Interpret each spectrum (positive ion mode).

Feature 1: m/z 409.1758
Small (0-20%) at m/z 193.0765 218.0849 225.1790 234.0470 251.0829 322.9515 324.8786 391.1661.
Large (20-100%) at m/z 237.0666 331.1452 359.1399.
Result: Ion C23H25N2O5+, likely [M+H]+ of C23H24N2O5; structure open. Elutes at 419 s.

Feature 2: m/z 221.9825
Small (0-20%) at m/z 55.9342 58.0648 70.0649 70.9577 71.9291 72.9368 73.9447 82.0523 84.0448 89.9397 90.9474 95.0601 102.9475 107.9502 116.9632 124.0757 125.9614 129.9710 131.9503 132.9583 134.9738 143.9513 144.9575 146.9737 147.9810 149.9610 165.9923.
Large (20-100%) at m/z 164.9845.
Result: Reads as inorganic or metal-containing ion. Confidence 0.80. Elutes at 107 s.

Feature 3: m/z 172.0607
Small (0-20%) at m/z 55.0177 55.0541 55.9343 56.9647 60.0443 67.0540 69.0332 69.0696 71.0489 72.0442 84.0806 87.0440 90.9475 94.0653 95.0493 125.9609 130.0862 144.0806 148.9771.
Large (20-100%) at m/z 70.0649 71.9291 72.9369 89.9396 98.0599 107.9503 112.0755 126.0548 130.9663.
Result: Composition C7H10NO4+; not identified further. This scan alone may not settle the call. Some main peaks are unassigned, so the spectrum may be mixed. Elutes at 82 s.

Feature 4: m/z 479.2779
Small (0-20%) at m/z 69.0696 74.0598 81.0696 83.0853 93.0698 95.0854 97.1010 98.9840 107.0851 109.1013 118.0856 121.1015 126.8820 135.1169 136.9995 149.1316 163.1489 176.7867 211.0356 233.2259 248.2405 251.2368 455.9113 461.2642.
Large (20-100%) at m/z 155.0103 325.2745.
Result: Composition C23H44O8P+; not identified further. Class: Glycerophospholipids. Confidence 0.91. Elutes at 533 s.
Peak formulas, by exact mass: 69.0696 C5H9+ | 81.0696 C6H9+ | 83.0853 C6H11+ | 93.0698 C7H9+ | 95.0854 C7H11+ | 97.1010 C7H13+ | 98.9840 H4O4P+ | 109.1013 C8H13+ | 121.1015 C9H13+ | 135.1169 C10H15+ | 136.9995 C3H6O4P+ | 155.0103 C3H8O5P+ | 163.1489 C12H19+ | 211.0356 C6H12O6P+ | 233.2259 C17H29+ | 251.2368 C17H31O+

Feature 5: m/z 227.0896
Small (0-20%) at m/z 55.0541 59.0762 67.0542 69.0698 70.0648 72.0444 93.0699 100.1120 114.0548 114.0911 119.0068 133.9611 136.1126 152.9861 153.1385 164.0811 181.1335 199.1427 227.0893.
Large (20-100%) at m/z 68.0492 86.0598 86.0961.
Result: Low-mass fragments fit 86.0598 C4H8NO+, 72.0444 C3H6NO+, 70.0648 C4H8N+, 69.0698 C5H9+, 68.0492 C4H6N+, 55.0541 C4H7+. No confident formula. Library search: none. Elutes at 154 s.

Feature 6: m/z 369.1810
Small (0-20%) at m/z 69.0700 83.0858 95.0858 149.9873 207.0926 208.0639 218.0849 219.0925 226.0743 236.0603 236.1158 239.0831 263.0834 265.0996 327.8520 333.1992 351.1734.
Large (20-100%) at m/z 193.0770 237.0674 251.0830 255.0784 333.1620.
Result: Low-mass fragments fit 95.0858 C7H11+, 83.0858 C6H11+, 69.0700 C5H9+. No confident formula. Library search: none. Elutes at 445 s.

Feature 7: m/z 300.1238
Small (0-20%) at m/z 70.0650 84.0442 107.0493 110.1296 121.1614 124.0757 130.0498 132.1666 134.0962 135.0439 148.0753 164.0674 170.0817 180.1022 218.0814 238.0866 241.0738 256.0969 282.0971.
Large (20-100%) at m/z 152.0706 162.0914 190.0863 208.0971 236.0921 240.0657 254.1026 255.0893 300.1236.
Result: Tentative composition C17H18NO4+. Confidence 0.51. Elutes at 171 s.
Peak formulas, by exact mass: 70.0650 C4H8N+ | 107.0493 C7H7O+ | 124.0757 C7H10NO+ | 130.0498 C5H8NO3+ | 134.0962 C9H12N+ | 135.0439 C8H7O2+ | 152.0706 C8H10NO2+ | 162.0914 C10H12NO+ | 170.0817 C8H12NO3+ | 180.1022 C10H14NO2+ | 190.0863 C11H12NO2+ | 208.0971 C11H14NO3+ | 218.0814 C12H12NO3+ | 236.0921 C12H14NO4+ | 238.0866 C15H12NO2+ | 240.0657 C14H10NO3+ | 241.0738 C14H11NO3+• | 255.0893 C15H13NO3+• | 256.0969 C15H14NO3+ | 300.1236 C17H18NO4+ (precursor)

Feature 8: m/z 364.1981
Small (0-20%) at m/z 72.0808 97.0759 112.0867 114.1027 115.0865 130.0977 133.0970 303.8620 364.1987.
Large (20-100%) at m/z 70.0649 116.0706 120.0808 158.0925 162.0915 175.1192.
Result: Tentatively CC(=O)NC(Cc1ccccc1)C(=O)NC(CCCN=C(N)N)C(=O)O or a related isomer (C17H25N5O4, [M+H]+). Confidence 0.55. Elutes at 179 s.
Candidates for C17H25N5O4 [M+H]+, with the chance of each: CC(=O)NC(Cc1ccccc1)C(=O)NC(CCCN=C(N)N)C(=O)O, p=55% | other, p=45%
Peak formulas, by exact mass: 70.0649 C4H8N+ | 112.0867 C5H10N3+ | 114.1027 C5H12N3+ | 115.0865 C5H11N2O+ | 116.0706 C5H10NO2+ | 120.0808 C8H10N+ | 130.0977 C5H12N3O+ | 158.0925 C6H12N3O2+ | 162.0915 C10H12NO+ | 175.1192 C6H15N4O2+ | 364.1987 C17H26N5O4+ (precursor)

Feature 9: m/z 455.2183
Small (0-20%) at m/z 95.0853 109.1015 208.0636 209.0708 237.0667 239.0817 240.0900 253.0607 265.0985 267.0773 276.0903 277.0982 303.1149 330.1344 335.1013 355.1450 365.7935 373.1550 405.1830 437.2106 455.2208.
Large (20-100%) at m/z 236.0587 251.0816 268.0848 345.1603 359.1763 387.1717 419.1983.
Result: Composition C25H31N2O6+; not identified further. Elutes at 490 s.

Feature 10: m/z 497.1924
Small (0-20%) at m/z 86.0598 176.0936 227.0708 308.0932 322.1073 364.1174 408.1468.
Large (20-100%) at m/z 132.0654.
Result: Low-mass fragments fit 132.0654 C5H10NO3+, 86.0598 C4H8NO+. No confident formula. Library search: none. Elutes at 373 s.

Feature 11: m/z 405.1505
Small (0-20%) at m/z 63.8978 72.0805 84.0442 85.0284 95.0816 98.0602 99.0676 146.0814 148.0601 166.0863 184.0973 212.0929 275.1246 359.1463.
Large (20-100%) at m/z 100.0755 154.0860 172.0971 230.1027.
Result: Ion C16H25N2O10+, likely [M+H]+ of C16H24N2O10; structure open. Class: Carboxylic acids and derivatives. Confidence 0.83. Elutes at 135 s.
Peak formulas, by exact mass: 72.0805 C4H10N+ | 84.0442 C4H6NO+ | 85.0284 C4H5O2+ | 98.0602 C5H8NO+ | 100.0755 C5H10NO+ | 146.0814 C6H12NO3+ | 148.0601 C5H10NO4+ | 154.0860 C8H12NO2+ | 166.0863 C9H12NO2+ | 172.0971 C8H14NO3+ | 184.0973 C9H14NO3+ | 230.1027 C10H16NO5+

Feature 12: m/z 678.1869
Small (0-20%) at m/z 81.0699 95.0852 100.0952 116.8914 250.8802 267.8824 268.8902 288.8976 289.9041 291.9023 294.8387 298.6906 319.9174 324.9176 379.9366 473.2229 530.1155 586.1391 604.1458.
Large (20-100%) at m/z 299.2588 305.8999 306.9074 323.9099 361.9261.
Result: Low-mass fragments fit 95.0852 C7H11+, 81.0699 C6H9+. No confident formula. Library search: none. Elutes at 495 s.

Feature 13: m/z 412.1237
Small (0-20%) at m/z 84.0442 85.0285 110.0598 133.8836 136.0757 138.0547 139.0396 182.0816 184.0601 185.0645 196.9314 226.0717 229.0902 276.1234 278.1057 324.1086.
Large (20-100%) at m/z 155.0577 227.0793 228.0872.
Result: Ion C18H22NO10+, likely [M+H]+ of C18H21NO10; structure open. Confidence 0.77. Elutes at 89 s.
Peak formulas, by exact mass: 84.0442 C4H6NO+ | 85.0285 C4H5O2+ | 110.0598 C6H8NO+ | 136.0757 C8H10NO+ | 138.0547 C7H8NO2+ | 139.0396 C7H7O3+ | 155.0577 C7H9NO3+• | 182.0816 C9H12NO3+ | 184.0601 C8H10NO4+ | 185.0645 C5H13O7+ | 226.0717 C10H12NO5+ | 227.0793 C10H13NO5+• | 228.0872 C10H14NO5+ | 276.1234 C15H18NO4+

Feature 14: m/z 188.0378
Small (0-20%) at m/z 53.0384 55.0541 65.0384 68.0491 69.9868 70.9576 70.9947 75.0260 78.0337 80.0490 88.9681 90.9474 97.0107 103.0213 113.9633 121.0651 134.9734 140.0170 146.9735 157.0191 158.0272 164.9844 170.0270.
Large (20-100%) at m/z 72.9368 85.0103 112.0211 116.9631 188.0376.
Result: Ion C7H10NO3S+, likely [M+H]+ of C7H9NO3S; structure open. Class: Azoles. Confidence 0.95. Elutes at 107 s.
Candidates for C7H9NO3S [M+H]+, with the chance of each: 5-(2-hydroxyethyl)-4-methyl-1,3-thiazole-2-carboxylic acid, Cc1nc(C(=O)O)sc1CCO, p=19% | other, p=81%
Peak formulas, by exact mass: 53.0384 C4H5+ | 55.0541 C4H7+ | 65.0384 C5H5+ | 68.0491 C4H6N+ | 70.9947 C3H3S+ | 75.0260 C3H7S+ | 78.0337 C5H4N+ | 80.0490 C5H6N+ | 85.0103 C4H5S+ | 97.0107 C5H5S+ | 103.0213 C4H7OS+ | 112.0211 C5H6NS+ | 113.9633 C3NO2S+ | 116.9631 C3HO3S+ | 140.0170 C6H6NOS+ | 157.0191 C6H7NO2S+• | 158.0272 C6H8NO2S+ | 170.0270 C7H8NO2S+ | 188.0376 C7H10NO3S+ (precursor)

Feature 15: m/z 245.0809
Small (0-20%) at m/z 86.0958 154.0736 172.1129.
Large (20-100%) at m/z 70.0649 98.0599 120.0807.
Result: Low-mass fragments fit 98.0599 C5H8NO+, 70.0649 C4H8N+. Often a marker: 70.0649 (proline immonium); isomers are possible. No confident formula. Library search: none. Elutes at 254 s.

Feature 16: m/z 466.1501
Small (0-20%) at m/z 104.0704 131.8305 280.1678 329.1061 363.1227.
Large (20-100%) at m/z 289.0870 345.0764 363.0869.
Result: Tentative composition C25H24NO8+. Confidence 0.68. Elutes at 342 s.
Peak formulas, by exact mass: 104.0704 C4H10NO2+ | 345.0764 C21H13O5+ | 363.0869 C21H15O6+ | 363.1227 C22H19O5+

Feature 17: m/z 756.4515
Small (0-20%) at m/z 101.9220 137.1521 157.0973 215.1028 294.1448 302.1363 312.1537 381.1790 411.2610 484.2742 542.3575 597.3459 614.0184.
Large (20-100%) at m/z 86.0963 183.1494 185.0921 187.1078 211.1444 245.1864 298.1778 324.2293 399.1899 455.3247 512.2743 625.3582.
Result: Low-mass fragments fit 157.0973 C7H13N2O2+, 86.0963 C5H12N+. Often a marker: 86.0963 (leucine or isoleucine immonium); isomers are possible. No confident formula. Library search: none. Elutes at 330 s.

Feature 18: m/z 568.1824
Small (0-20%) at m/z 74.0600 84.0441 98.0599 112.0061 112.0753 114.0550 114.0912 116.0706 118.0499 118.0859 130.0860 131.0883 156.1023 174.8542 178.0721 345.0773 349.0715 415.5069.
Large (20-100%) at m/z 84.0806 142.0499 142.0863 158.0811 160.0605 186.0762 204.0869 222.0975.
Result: Candidate ion formulas, none certain: C29H30NO11+, score 0.67. Under C29H30NO11+: fragment formulas: 222.0975 C8H16NO6+, 204.0869 C8H14NO5+, 186.0762 C8H12NO4+, 160.0605 C6H10NO4+, 158.0811 C7H12NO3+, 156.1023 C8H14NO2+, 142.0863 C7H12NO2+, 142.0499 C6H8NO3+, 130.0860 C6H12NO2+, 118.0859 C5H12NO2+, 118.0499 C4H8NO3+, 116.0706 C5H10NO2+, 114.0912 C6H12NO+, 114.0550 C5H8NO2+, 112.0753 C6H10NO+, 98.0599 C5H8NO+, 84.0806 C5H10N+, 84.0441 C4H6NO+, 74.0600 C3H8NO+. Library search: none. Elutes at 363 s.

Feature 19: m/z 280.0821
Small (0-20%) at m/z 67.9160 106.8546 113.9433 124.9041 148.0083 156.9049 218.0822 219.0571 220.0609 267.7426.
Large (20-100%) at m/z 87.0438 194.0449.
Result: Candidate ion formulas, none certain: C13H14NO6+, score 0.72. The first would be C13H13NO6 as [M+H]+. Under C13H14NO6+: fragments: 220.0609 C11H10NO4+, 194.0449 C9H8NO4+, 87.0438 C4H7O2+. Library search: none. Elutes at 281 s.

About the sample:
Organism: Amycolatopsis japonicum
Instrument: Orbitrap ID-X
Preparation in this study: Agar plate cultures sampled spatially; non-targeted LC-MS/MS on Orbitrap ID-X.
Setting: agar plate
Genotype: EDDS gene deletion mutant
Data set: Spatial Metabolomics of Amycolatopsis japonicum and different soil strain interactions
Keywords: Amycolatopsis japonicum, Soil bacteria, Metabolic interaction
